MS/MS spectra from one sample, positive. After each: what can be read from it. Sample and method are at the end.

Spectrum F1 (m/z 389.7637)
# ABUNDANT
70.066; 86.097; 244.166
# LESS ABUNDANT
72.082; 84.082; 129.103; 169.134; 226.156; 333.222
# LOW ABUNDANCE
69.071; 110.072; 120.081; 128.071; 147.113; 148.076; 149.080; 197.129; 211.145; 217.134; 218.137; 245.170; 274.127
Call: Small ions: 169.134 C9H17N2O+, 147.113 C6H15N2O2+, 129.103 C6H13N2O+, 128.071 C6H10NO2+, 86.097 C5H12N+, 84.082 C5H10N+. No formula scored well. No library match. Retention 5.0 min.

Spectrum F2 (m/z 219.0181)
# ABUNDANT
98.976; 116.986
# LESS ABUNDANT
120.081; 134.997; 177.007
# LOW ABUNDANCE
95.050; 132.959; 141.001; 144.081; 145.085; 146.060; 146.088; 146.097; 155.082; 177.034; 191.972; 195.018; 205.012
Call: Mass differences fit C2H2O to 177.007. No formula scored well. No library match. Retention 5.0 min.

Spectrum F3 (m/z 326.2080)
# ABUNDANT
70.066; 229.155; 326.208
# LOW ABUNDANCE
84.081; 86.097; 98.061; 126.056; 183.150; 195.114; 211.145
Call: [M+H]+ of C16H27N3O4; a weak lead is Pro-Pro-Ile, CCC(C)C(NC(=O)C1CCCN1C(=O)C1CCCN1)C(=O)O or something close to it. Class: Polypeptides. (p = 0.52). Retention 5.0 min.
Possible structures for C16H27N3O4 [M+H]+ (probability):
- 5% Pro-Pro-Ile, CCC(C)C(NC(=O)C1CCCN1C(=O)C1CCCN1)C(=O)O
- 5% Pro-Pro-Leu, CC(C)CC(NC(=O)C1CCCN1C(=O)C1CCCN1)C(=O)O
- 90% other

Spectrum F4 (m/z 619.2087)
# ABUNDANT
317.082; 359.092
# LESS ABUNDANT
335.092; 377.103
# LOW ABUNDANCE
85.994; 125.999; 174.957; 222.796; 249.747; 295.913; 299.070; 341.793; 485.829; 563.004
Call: Tentative formulas, best first: C28H35N4O10S+ (77% of fragment height). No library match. Retention 5.0 min.

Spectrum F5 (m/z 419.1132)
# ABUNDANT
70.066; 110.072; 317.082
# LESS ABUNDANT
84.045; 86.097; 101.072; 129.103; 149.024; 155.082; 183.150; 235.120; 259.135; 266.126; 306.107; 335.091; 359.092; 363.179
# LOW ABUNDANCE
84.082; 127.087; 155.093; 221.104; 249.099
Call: Mass differences fit C2H4O2 to 359.092. Small ions: 155.082 C7H11N2O2+, 129.103 C6H13N2O+, 127.087 C6H11N2O+, 110.072 C5H8N3+, 101.072 C4H9N2O+, 86.097 C5H12N+, 84.082 C5H10N+, 84.045 C4H6NO+. No formula scored well. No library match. Retention 5.0 min.

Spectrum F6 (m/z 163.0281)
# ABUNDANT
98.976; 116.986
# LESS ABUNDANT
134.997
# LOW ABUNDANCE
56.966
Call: Reads as inorganic or metal-containing ion. (p = 0.80). Retention 5.1 min.

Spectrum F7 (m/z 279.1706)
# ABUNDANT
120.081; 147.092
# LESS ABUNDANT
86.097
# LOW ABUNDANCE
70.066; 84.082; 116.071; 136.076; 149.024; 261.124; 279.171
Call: Fragments: 147.092 C9H11N2+, 120.081 C8H10N+. Tentative composition C15H23N2O3+. Class: Carboxylic acids and derivatives. (p = 0.51). Retention 5.1 min.

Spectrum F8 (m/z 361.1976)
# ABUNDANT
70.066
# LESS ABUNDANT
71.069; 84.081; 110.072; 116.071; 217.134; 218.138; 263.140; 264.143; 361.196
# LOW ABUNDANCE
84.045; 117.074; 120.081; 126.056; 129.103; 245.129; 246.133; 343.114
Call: Small ions: 129.103 C6H13N2O+, 120.081 C8H10N+, 116.071 C5H10NO2+, 110.072 C5H8N3+, 84.081 C5H10N+, 84.045 C4H6NO+. No formula scored well. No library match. Retention 5.1 min.

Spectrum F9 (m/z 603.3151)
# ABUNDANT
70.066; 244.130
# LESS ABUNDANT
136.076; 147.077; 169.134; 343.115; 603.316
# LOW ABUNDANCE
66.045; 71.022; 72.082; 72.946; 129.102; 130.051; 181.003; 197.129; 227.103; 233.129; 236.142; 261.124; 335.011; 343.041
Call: Peaks explained: 244.130 C10H18N3O4+, 147.077 C5H11N2O3+, 70.066 C4H8N+. [M+H]+ of C29H42N6O8; a weak lead is CC(C)C(N)C(=O)N1CCCC1C(=O)NC(Cc1ccc(O)cc1)C(=O)N1CCCC1C(=O)NC(CCC(N)=O)C(=O)O or something close to it. (p = 0.53). Retention 5.1 min.
Possible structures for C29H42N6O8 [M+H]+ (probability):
- 53% CC(C)C(N)C(=O)N1CCCC1C(=O)NC(Cc1ccc(O)cc1)C(=O)N1CCCC1C(=O)NC(CCC(N)=O)C(=O)O
- 47% other

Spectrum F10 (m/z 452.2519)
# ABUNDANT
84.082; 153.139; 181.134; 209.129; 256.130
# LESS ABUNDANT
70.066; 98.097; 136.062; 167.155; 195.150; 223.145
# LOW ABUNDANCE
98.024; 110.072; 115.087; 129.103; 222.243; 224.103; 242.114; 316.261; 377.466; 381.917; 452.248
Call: Tentative composition C21H34N5O6+. This ion alone may not settle the call. (p = 0.65). Retention 5.1 min.

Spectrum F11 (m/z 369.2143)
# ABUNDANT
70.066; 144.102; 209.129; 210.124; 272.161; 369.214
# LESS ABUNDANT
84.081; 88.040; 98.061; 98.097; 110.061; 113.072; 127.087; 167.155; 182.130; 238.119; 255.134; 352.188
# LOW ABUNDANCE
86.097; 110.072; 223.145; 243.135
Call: Mass differences fit NH3 to 352.188. Fragments: 144.102 C7H14NO2+, 70.066 C4H8N+. Likely formula C17H28N4O5 ([M+H]+, ion C17H29N4O5+). (p = 0.84). Retention 5.1 min.

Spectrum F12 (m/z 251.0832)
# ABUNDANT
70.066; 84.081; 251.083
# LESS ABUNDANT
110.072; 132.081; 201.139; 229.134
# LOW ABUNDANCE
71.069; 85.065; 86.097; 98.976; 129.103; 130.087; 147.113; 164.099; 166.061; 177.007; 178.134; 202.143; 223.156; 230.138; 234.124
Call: Small ions: 130.087 C6H12NO2+, 129.103 C6H13N2O+, 110.072 C5H8N3+, 86.097 C5H12N+, 85.065 C5H9O+, 84.081 C5H10N+. No formula scored well. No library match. Retention 5.1 min.

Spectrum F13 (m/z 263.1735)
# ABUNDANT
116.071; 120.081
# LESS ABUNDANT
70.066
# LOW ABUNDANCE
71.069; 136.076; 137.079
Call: Small ions: 116.071 C5H10NO2+. No formula scored well. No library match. Retention 5.1 min.

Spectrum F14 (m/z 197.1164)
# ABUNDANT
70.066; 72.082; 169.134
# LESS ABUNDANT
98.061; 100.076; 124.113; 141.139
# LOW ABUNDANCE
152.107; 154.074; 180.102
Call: Small ions: 124.113 C8H14N+. No formula scored well. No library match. Retention 5.1 min.

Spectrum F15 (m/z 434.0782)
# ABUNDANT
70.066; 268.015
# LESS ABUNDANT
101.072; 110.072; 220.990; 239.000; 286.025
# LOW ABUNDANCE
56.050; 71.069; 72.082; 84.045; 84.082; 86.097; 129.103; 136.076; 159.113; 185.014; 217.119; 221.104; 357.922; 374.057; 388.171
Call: Small ions: 159.113 C7H15N2O2+, 110.072 C5H8N3+, 101.072 C4H9N2O+, 86.097 C5H12N+. No formula scored well. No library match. Retention 5.1 min.

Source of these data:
Organism: Bacillus simplex
Acquired on: Q Exactive
Preparation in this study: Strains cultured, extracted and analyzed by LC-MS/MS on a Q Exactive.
Strain: TAGEM15-70-B13
Study: Tiny Earth JGI strains Batch 1
Keywords: Tiny Earth, JGI, Antibiotic Discovery
Accession: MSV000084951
